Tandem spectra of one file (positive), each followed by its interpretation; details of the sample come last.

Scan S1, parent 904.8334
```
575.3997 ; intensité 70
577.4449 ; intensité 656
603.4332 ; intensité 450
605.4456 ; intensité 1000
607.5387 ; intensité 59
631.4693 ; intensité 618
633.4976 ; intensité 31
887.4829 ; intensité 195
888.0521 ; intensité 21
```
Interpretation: Ion formula probably C57H110NO6+. Much of the strong signal is not assigned to this ion. Retention time: 1863 s.

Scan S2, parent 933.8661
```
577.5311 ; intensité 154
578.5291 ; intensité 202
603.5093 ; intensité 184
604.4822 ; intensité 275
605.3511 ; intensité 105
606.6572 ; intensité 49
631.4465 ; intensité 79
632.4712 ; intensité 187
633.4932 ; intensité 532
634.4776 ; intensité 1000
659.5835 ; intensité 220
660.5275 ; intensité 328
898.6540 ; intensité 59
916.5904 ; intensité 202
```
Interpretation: Ion formula probably C59H114NO6+. The selected precursor is its M+1 isotope peak. Retention time: 1855 s.

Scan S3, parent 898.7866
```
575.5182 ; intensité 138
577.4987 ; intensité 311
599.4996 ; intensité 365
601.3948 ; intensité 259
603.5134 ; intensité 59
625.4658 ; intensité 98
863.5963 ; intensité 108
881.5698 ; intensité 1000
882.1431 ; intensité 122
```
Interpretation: Composition C57H104NO6+; not identified further. Much of the strong signal is not assigned to this ion. Retention time: 1979 s.

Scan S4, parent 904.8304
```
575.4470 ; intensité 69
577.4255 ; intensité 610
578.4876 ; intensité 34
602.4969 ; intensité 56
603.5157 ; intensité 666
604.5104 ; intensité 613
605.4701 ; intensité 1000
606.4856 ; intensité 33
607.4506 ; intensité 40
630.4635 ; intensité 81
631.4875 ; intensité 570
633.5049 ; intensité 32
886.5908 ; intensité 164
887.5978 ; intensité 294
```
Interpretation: Ion formula probably C57H110NO6+. A better scan would help confirm this. Much of the strong signal is not assigned to this ion. Retention time: 1798 s.

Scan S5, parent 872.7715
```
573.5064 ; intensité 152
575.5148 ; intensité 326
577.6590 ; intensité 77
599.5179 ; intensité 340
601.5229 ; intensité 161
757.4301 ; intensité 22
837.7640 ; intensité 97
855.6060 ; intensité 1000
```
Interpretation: Ion formula probably C55H102NO6+. Much of the strong signal is not assigned to this ion. Retention time: 2016 s.

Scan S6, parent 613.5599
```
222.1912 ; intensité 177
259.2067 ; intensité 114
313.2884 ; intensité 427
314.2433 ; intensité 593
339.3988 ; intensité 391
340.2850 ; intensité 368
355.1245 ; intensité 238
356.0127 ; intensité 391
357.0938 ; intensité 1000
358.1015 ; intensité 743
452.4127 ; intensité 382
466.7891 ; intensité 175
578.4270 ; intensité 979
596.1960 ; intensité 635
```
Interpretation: Ion formula probably C37H74NO5+. The selected precursor is its M+1 isotope peak. Retention time: 1967 s.

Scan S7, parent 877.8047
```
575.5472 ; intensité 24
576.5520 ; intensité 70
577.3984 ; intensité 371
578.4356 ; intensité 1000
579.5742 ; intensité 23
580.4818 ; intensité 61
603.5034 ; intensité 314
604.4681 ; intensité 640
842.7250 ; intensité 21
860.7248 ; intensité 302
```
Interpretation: Ion formula probably C55H106NO6+. The selected precursor is its M+1 isotope peak. Retention time: 1951 s.

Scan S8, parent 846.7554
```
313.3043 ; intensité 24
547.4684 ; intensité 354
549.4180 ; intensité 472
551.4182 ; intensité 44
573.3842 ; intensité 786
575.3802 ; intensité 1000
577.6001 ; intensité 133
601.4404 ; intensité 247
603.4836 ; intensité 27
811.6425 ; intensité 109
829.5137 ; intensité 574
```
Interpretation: Ion formula probably C53H100NO6+. Much of the strong signal is not assigned to this ion. Retention time: 2093 s.

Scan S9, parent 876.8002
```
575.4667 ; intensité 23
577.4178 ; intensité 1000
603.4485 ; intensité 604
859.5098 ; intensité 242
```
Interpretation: Ion formula probably C55H106NO6+. A better scan would help confirm this. Much of the strong signal is not assigned to this ion. Retention time: 1797 s.

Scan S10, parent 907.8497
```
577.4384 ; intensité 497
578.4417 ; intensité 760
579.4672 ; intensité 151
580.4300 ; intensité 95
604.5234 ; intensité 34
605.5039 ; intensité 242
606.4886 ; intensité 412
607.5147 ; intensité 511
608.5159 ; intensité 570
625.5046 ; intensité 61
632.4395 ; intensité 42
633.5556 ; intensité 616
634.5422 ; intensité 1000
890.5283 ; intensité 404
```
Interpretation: Ion formula probably C57H112NO6+. The selected precursor is its M+1 isotope peak. Retention time: 1850 s.

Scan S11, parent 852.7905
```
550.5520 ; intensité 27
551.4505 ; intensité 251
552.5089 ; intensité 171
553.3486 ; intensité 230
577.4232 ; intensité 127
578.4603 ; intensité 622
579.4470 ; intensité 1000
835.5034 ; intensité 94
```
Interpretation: Ion formula probably C53H104NO6+. The selected precursor is its M+2 isotope peak. Retention time: 1807 s.

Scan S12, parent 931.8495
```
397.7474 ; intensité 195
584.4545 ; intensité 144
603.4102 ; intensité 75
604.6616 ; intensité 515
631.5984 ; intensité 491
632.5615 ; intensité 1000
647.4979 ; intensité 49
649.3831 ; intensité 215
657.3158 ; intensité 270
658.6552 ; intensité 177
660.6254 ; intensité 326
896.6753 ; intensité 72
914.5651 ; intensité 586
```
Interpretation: Ion formula probably C59H112NO6+. The selected precursor is its M+1 isotope peak. Retention time: 1814 s.

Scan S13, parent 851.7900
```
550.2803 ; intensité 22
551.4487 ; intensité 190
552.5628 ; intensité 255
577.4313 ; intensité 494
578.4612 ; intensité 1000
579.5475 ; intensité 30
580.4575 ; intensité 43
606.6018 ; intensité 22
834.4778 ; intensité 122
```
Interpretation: Ion formula probably C53H104NO6+. The selected precursor is its M+1 isotope peak. Retention time: 1996 s.

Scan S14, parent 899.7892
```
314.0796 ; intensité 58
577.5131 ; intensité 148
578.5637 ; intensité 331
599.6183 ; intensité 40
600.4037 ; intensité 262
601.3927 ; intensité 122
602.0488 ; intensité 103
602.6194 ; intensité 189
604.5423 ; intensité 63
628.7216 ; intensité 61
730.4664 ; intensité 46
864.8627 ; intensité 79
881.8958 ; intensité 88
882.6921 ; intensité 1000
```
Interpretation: Ion formula probably C57H104NO6+. The selected precursor is its M+1 isotope peak. Retention time: 2003 s.

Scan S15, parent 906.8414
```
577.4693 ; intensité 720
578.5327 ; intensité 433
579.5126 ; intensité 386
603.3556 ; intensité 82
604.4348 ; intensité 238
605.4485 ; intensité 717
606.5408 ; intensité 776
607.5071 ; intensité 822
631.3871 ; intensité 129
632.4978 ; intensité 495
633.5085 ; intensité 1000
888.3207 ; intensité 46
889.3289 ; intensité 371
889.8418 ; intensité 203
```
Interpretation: Ion formula probably C57H112NO6+. A better scan would help confirm this. Much of the strong signal is not assigned to this ion. Retention time: 1813 s.

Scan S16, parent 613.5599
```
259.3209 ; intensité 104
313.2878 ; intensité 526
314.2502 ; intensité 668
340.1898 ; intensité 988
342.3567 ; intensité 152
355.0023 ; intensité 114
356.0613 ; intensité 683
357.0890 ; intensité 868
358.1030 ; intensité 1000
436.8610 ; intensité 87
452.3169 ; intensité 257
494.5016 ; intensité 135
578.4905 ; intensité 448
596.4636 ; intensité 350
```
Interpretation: Ion formula probably C37H74NO5+. The selected precursor is its M+1 isotope peak. Retention time: 2037 s.

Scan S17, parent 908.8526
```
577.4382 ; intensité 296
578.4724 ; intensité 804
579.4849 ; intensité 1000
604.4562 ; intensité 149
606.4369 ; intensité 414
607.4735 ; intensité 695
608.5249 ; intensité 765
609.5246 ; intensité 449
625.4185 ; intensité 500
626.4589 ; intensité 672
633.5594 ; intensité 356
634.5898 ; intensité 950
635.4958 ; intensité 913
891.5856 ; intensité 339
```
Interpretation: Ion formula probably C57H112NO6+. The selected precursor is its M+2 isotope peak. Retention time: 1839 s.

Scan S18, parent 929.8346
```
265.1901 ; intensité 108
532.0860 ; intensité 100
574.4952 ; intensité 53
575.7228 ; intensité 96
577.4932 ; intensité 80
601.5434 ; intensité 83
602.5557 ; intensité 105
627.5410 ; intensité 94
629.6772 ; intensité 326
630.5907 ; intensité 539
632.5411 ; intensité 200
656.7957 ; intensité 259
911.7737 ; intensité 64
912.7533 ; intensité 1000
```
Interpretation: Ion formula probably C59H110NO6+. The selected precursor is its M+1 isotope peak. Retention time: 1808 s.

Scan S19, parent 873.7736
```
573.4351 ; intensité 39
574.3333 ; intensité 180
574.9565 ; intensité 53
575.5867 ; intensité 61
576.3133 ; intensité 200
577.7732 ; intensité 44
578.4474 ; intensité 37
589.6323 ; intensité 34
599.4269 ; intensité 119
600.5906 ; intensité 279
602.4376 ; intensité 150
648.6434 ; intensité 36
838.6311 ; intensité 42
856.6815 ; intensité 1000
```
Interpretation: Ion formula probably C55H102NO6+. The selected precursor is its M+1 isotope peak. Retention time: 2098 s.

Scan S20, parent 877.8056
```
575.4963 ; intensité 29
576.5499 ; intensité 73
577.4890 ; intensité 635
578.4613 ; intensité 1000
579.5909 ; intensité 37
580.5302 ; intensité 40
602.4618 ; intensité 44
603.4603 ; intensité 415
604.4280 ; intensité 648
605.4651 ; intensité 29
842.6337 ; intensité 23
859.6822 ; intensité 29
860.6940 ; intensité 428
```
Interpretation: Ion formula probably C55H106NO6+. The selected precursor is its M+1 isotope peak. Retention time: 2086 s.

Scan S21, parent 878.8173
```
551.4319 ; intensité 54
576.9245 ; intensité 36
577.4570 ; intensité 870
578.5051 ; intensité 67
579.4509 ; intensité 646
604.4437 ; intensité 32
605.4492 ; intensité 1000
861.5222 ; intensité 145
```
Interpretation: Ion formula probably C55H108NO6+. Much of the strong signal is not assigned to this ion. Retention time: 1864 s.

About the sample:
Organism or sample type: Mus musculus
Acquired on: LTQ-FT Thermo Scientific
This injection: material: hepatocyte lipid droplets; method: phospholipid positive mode LC-MS, FT-ICR; genotype: wild type; treatment: fed high-fat diet
Title: MetaboLights MTBLS26 - GNPS Lipidomic analysis of lipid droplets from murine hepatocytes reveals distinct signatures for nutritional stress.
Tags: murine
MassIVE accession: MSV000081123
